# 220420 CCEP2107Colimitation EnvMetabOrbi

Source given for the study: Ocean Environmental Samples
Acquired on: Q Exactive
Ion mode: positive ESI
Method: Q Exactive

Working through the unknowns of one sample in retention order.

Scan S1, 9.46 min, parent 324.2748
89.060 : 999 (C4H9O2+)
107.070 : 45 (C4H11O3+)
133.086 : 389 (C6H13O3+ loss of C10H25NO2)
151.097 : 49 (C6H15O4+ loss of C10H23NO)
177.113 : 88 (C8H17O4+ loss of C8H21NO)
195.123 : 317 (C8H19O5+ loss of C8H19N)
201.185 : 56
261.185 : 50
289.180 : 98
307.191 : 91
307.248 : 495 (C16H35O5+ loss of NH3)
Annotation: [M+NH4]+ of C16H34O5; best candidate, uncertain: CCCCCCCCOCCOCCOCCOCCO. Class: Organooxygen compounds. (p = 0.69).
Candidates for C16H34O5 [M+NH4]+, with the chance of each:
0.69 CCCCCCCCOCCOCCOCCOCCO
0.31 something else

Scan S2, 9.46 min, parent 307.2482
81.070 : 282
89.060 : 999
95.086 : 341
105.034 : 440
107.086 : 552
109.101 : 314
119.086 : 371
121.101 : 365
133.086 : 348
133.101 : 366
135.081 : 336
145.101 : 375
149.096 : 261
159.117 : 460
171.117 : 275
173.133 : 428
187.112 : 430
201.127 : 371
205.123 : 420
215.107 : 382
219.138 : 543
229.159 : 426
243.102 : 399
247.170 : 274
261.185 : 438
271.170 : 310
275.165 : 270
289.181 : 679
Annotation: Composition C16H35O5+; not identified further. This scan alone may not settle the call.

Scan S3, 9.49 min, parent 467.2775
81.070 : 128 (C6H9+)
83.086 : 63 (C6H11+)
85.102 : 89 (C6H13+)
93.070 : 40 (C7H9+)
95.086 : 177 (C7H11+)
97.101 : 40 (C7H13+)
98.984 : 135 (H4O4P+)
107.086 : 48 (C8H11+)
109.101 : 107 (C8H13+)
119.086 : 43 (C9H11+)
123.117 : 51 (C9H15+)
155.011 : 463 (C3H8O5P+)
313.274 : 999 (C19H37O3+ loss of C3H7O5P)
449.268 : 127 (C22H42O7P+ loss of H2O)
Annotation: Best ion formula, uncertain: C22H44O8P+. Class: Glycerophospholipids. (p = 0.81)

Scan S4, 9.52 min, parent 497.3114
81.070 : 142 (C6H9+)
83.049 : 93 (C5H7O+)
85.065 : 70 (C5H9O+)
93.070 : 145 (C7H9+)
95.049 : 186 (C6H7O+)
95.086 : 75 (C7H11+)
105.070 : 76 (C8H9+)
107.086 : 157 (C8H11+)
109.065 : 126 (C7H9O+)
109.101 : 999 (C8H13+)
119.086 : 54 (C9H11+)
121.101 : 95 (C9H13+)
123.117 : 109 (C9H15+)
127.076 : 67 (C7H11O2+)
133.101 : 56 (C10H13+)
135.080 : 79 (C9H11O+)
145.101 : 88 (C11H13+)
147.117 : 54 (C11H15+)
151.112 : 98 (C10H15O+)
155.071 : 122 (C8H11O3+)
159.117 : 104 (C12H15+)
177.164 : 60 (C13H21+)
183.117 : 58 (C14H15+)
193.159 : 123 (C13H21O+)
205.123 : 69 (C13H17O2+)
221.117 : 53 (C13H17O3+)
229.122 : 75 (C15H17O2+)
285.185 : 61
Annotation: Likely formula C27H44O8 ([M+H]+, ion C27H45O8+). (p = 0.85)

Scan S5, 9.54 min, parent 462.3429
81.070 : 76 (C6H9+)
93.070 : 51 (C7H9+)
95.049 : 42 (C6H7O+)
95.086 : 69 (C7H11+)
104.107 : 999 (C5H14NO+)
105.070 : 45 (C8H9+)
107.086 : 74 (C8H11+)
109.065 : 47 (C7H9O+)
109.101 : 72 (C8H13+)
119.086 : 69 (C9H11+)
121.101 : 67 (C9H13+)
123.081 : 46 (C8H11O+)
132.102 : 199 (C6H14NO2+)
133.101 : 49 (C10H13+)
135.081 : 59 (C9H11O+)
135.117 : 41 (C10H15+)
145.101 : 48 (C11H13+)
149.096 : 41 (C10H13O+)
159.117 : 44 (C12H15+)
427.254 : 41
462.343 : 932 (C24H48NO7+ precursor)
Annotation: Tentatively LDGCC 14:0, CCCCCCCCCCCCCC(=O)OCC(O)COC(OCC[N+](C)(C)C)C(=O)[O-] or a related isomer (C24H47NO7, [M+H]+). (p = 0.64).
Candidates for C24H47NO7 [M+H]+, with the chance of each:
0.43 LDGCC 14:0, CCCCCCCCCCCCCC(=O)OCC(O)COC(OCC[N+](C)(C)C)C(=O)[O-]
0.57 something else

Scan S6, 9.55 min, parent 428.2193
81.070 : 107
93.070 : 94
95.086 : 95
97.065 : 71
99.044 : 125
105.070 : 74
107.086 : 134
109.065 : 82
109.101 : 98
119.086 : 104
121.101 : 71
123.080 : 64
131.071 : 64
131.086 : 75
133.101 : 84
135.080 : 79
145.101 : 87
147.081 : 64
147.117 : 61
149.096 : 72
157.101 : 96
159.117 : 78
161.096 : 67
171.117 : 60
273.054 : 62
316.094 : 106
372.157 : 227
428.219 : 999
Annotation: Reads as metal adduct ion. (p = 0.66)

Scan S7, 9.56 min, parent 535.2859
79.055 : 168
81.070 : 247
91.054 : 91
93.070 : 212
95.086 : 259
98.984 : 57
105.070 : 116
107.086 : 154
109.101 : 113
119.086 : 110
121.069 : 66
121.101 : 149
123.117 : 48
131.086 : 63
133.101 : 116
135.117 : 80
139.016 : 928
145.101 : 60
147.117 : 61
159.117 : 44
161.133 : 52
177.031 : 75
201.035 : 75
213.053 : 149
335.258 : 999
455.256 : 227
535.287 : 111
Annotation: Fragments with one fitting formula: 161.133 C12H17+, 147.117 C11H15+, 145.101 C11H13+, 135.117 C10H15+, 133.101 C10H13+, 131.086 C10H11+, 121.101 C9H13+, 119.086 C9H11+, 109.101 C8H13+, 107.086 C8H11+, 105.070 C8H9+, 95.086 C7H11+, 93.070 C7H9+, 91.054 C7H7+, 81.070 C6H9+, 79.055 C6H7+. Tentative formulas, best first: C26H48O7PS+ (100% of fragment height). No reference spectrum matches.

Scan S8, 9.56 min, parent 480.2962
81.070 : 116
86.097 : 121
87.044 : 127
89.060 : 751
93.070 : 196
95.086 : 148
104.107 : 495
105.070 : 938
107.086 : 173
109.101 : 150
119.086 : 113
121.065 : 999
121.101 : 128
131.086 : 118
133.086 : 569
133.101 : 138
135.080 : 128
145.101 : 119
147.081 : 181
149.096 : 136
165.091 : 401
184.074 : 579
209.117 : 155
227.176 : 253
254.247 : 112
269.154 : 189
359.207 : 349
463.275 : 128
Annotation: Tentative formulas, best first: C26H42NO7+ (88% of fragment height). If C26H42NO7+: assigned ions: 359.207 C18H31O7+, 254.247 C16H32NO+, 209.117 C12H17O3+, 165.091 C10H13O2+, 149.096 C10H13O+, 147.081 C10H11O+, 145.101 C11H13+, 135.080 C9H11O+, 133.101 C10H13+, 131.086 C10H11+, 121.101 C9H13+, 121.065 C8H9O+, 119.086 C9H11+, 109.101 C8H13+, 107.086 C8H11+, 105.070 C8H9+, 104.107 C5H14NO+, 95.086 C7H11+, 93.070 C7H9+, 87.044 C4H7O2+, 86.097 C5H12N+, 81.070 C6H9+. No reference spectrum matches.

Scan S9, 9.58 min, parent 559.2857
79.055 : 166 (C6H7+)
81.070 : 152 (C6H9+)
91.054 : 205 (C7H7+)
93.070 : 211 (C7H9+)
95.086 : 146 (C7H11+)
97.065 : 56 (C6H9O+)
98.984 : 56 (H4O4P+)
105.070 : 155 (C8H9+)
107.086 : 116 (C8H11+)
109.101 : 62 (C8H13+)
117.070 : 125 (C9H9+)
119.086 : 161 (C9H11+)
121.069 : 58 (C5H13OS+)
121.101 : 78 (C9H13+)
129.055 : 75 (C6H9O3+)
129.070 : 54 (C10H9+)
131.086 : 195 (C10H11+)
133.101 : 99 (C10H13+)
139.016 : 999 (C3H8O4P+)
143.086 : 55 (C11H11+)
145.101 : 107 (C11H13+)
147.117 : 51 (C11H15+)
159.117 : 84 (C12H15+)
195.042 : 157 (C6H12O5P+)
201.035 : 51 (C5H14O4PS+)
213.053 : 149 (C6H14O6P+)
359.259 : 284 (C23H35O3+)
559.292 : 55 (C28H48O7PS+ precursor)
Annotation: Best ion formula, uncertain: C28H48O7PS+. (p = 0.85)

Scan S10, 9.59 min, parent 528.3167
81.070 : 765 (C6H9+)
82.065 : 669
91.054 : 517 (C7H7+)
93.070 : 805 (C7H9+)
95.049 : 512 (C6H7O+)
95.086 : 713 (C7H11+)
105.070 : 830 (C8H9+)
107.086 : 746 (C8H11+)
109.101 : 588 (C8H13+)
119.086 : 999 (C9H11+)
121.101 : 833 (C9H13+)
131.086 : 900 (C10H11+)
133.101 : 938 (C10H13+)
135.081 : 635 (C9H11O+)
135.117 : 548 (C10H15+)
145.101 : 954 (C11H13+)
147.117 : 633 (C11H15+)
149.096 : 555 (C10H13O+)
157.102 : 587 (C12H13+)
159.117 : 737 (C12H15+)
171.117 : 504 (C13H15+)
173.133 : 790 (C13H17+)
187.148 : 521 (C14H19+)
199.169 : 623 (C12H23O2+)
215.180 : 943 (C16H23+)
229.195 : 636 (C17H25+)
239.180 : 754 (C18H23+)
257.190 : 585 (C18H25O+)
Annotation: Best ion formula, uncertain: C27H46NO9+. (p = 0.60)

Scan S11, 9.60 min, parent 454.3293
86.097 : 94 (C5H12N+)
104.107 : 999 (C5H14NO+)
117.055 : 62 (C5H9O3+)
125.000 : 55 (C2H6O4P+)
139.112 : 126 (C9H15O+)
171.138 : 124 (C10H19O2+)
183.138 : 48 (C11H19O2+)
184.074 : 120 (C5H15NO4P+)
454.330 : 161 (C22H49NO6P+ precursor)
Annotation: Tentatively the lipid LPC O-14:0 (C22H48NO6P, [M+H]+). (p = 0.54)

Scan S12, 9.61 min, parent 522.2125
81.070 : 164 (C6H9+)
93.070 : 165 (C7H9+)
95.049 : 211 (C6H7O+)
95.086 : 190 (C7H11+)
97.065 : 118 (C6H9O+)
99.044 : 150 (C5H7O2+)
105.070 : 122 (C8H9+)
107.086 : 227 (C8H11+)
109.065 : 196 (C7H9O+)
109.101 : 201 (C8H13+)
119.086 : 222 (C9H11+)
121.065 : 113 (C8H9O+)
121.101 : 174 (C9H13+)
123.081 : 135 (C8H11O+)
123.117 : 111 (C9H15+)
131.086 : 110 (C10H11+)
133.101 : 202 (C10H13+)
135.081 : 999 (C9H11O+)
135.117 : 165 (C10H15+)
145.101 : 152 (C11H13+)
149.097 : 151 (C10H13O+)
157.102 : 137 (C12H13+)
159.117 : 119 (C12H15+)
161.096 : 121 (C11H13O+)
171.117 : 109 (C13H15+)
175.112 : 110 (C12H15O+)
205.122 : 118 (C13H17O2+)
393.134 : 421 (C23H21O6+ loss of C6H11NO2)
Annotation: Best ion formula, uncertain: C29H32NO8+. (p = 0.75)

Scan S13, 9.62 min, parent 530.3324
79.055 : 145 (C6H7+)
81.070 : 241 (C6H9+)
91.054 : 167 (C7H7+)
93.070 : 229 (C7H9+)
95.086 : 217 (C7H11+)
105.070 : 247 (C8H9+)
107.086 : 199 (C8H11+)
109.101 : 185 (C8H13+)
119.086 : 283 (C9H11+)
121.101 : 307 (C9H13+)
131.086 : 169 (C10H11+)
133.101 : 267 (C10H13+)
135.117 : 175 (C10H15+)
145.101 : 178 (C11H13+)
147.117 : 247 (C11H15+)
149.097 : 128 (C10H13O+)
149.133 : 121 (C11H17+)
157.101 : 158 (C12H13+)
159.117 : 196 (C12H15+)
161.133 : 337 (C12H17+)
171.117 : 201 (C13H15+)
173.133 : 188 (C13H17+)
175.148 : 318 (C13H19+)
185.133 : 162 (C14H17+)
241.195 : 393 (C18H25+)
259.206 : 350 (C18H27O+)
313.274 : 240 (C19H37O3+)
432.348 : 999
Annotation: Composition C27H48NO9+; not identified further. (p = 0.97)

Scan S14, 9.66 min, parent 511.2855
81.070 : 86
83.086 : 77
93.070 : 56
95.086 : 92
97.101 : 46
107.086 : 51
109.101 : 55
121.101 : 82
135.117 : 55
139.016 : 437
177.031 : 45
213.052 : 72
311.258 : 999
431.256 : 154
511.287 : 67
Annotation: Fragments with one fitting formula: 135.117 C10H15+, 121.101 C9H13+, 109.101 C8H13+, 107.086 C8H11+, 95.086 C7H11+, 93.070 C7H9+, 83.086 C6H11+, 81.070 C6H9+. No formula scored well. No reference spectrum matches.

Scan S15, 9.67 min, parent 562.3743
86.097 : 51 (C5H12N+)
104.107 : 999 (C5H14NO+)
132.102 : 215 (C6H14NO2+)
178.108 : 53 (C7H16NO4+)
562.375 : 577 (C32H52NO7+ precursor)
Annotation: Best ion formula, uncertain: C32H52NO7+. Class: Glycerolipids. (p = 0.85)

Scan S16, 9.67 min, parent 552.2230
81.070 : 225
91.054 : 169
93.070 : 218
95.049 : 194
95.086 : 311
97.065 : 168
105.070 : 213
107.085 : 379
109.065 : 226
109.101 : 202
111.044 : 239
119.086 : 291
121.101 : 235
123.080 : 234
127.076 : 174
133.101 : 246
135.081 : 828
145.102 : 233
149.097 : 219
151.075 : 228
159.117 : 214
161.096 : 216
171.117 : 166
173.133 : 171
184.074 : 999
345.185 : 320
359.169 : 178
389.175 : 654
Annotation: Tentative formulas, best first: C30H34NO9+ (100% of fragment height). If C30H34NO9+: peaks explained: 389.175 C25H25O4+, 345.185 C24H25O2+, 173.133 C13H17+, 171.117 C13H15+, 161.096 C11H13O+, 159.117 C12H15+, 151.075 C9H11O2+, 149.097 C10H13O+, 145.102 C11H13+, 135.081 C9H11O+, 133.101 C10H13+, 127.076 C7H11O2+, 123.080 C8H11O+, 121.101 C9H13+, 119.086 C9H11+, 111.044 C6H7O2+, 109.101 C8H13+, 109.065 C7H9O+, 107.085 C8H11+, 105.070 C8H9+, 97.065 C6H9O+, 95.086 C7H11+, 95.049 C6H7O+, 93.070 C7H9+, 91.054 C7H7+, 81.070 C6H9+. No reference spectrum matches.

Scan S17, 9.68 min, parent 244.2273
81.070 : 88 (C6H9+ loss of C8H21NO2)
83.086 : 87 (C6H11+ loss of C8H19NO2)
85.101 : 148 (C6H13+ loss of C8H17NO2)
95.086 : 281 (C7H11+ loss of C7H19NO2)
109.101 : 178 (C8H13+ loss of C6H17NO2)
123.117 : 47 (C9H15+ loss of C5H15NO2)
183.175 : 91 (C12H23O+ loss of C2H7NO)
226.217 : 257 (C14H28NO+ loss of H2O)
227.201 : 999 (C14H27O2+ loss of NH3)
244.227 : 960 (C14H30NO2+ precursor)
Annotation: Tentatively N-lauroylethanolamine, CCCCCCCCCCCC(=O)NCCO or a related isomer (C14H29NO2, [M+H]+). Class: Organonitrogen compounds. (p = 0.52).
Candidates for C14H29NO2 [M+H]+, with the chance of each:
0.52 N-lauroylethanolamine, CCCCCCCCCCCC(=O)NCCO
0.11 N-(3-hydroxypropyl)undecanamide, CCCCCCCCCCC(=O)NCCCO
0.05 2-aminoethyl dodecanoate, CCCCCCCCCCCC(=O)OCCN
0.32 something else

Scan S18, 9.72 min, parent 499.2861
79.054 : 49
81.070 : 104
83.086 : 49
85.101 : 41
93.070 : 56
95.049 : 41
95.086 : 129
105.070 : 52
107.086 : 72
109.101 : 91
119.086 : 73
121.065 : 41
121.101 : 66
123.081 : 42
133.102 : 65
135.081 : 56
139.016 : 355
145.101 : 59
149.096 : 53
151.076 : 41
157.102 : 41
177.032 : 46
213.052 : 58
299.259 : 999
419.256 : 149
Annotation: Fragments with one fitting formula: 149.096 C10H13O+, 145.101 C11H13+, 135.081 C9H11O+, 133.102 C10H13+, 121.101 C9H13+, 119.086 C9H11+, 109.101 C8H13+, 107.086 C8H11+, 105.070 C8H9+, 95.086 C7H11+, 93.070 C7H9+, 81.070 C6H9+. No formula scored well. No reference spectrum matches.

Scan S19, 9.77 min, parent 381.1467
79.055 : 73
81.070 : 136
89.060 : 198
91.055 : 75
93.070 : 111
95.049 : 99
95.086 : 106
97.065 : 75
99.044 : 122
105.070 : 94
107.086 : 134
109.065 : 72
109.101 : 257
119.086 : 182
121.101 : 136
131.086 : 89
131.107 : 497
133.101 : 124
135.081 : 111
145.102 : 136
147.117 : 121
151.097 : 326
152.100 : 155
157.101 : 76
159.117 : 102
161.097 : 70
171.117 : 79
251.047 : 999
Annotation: Fragments with one fitting formula: 171.117 C13H15+, 159.117 C12H15+, 157.101 C12H13+, 151.097 C6H15O4+, 147.117 C11H15+, 145.102 C11H13+, 135.081 C9H11O+, 133.101 C10H13+, 131.107 C7H15O2+, 131.086 C10H11+, 121.101 C9H13+, 119.086 C9H11+, 109.101 C8H13+, 109.065 C7H9O+, 107.086 C8H11+, 105.070 C8H9+, 99.044 C5H7O2+, 97.065 C6H9O+, 95.086 C7H11+, 95.049 C6H7O+, 93.070 C7H9+, 91.055 C7H7+, 89.060 C4H9O2+, 81.070 C6H9+, 79.055 C6H7+. Commonly read as 89.060 (polyethylene glycol unit), though other structures fit. Tentative formulas, best first: C19H26O6P+ (95% of fragment height). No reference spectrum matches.
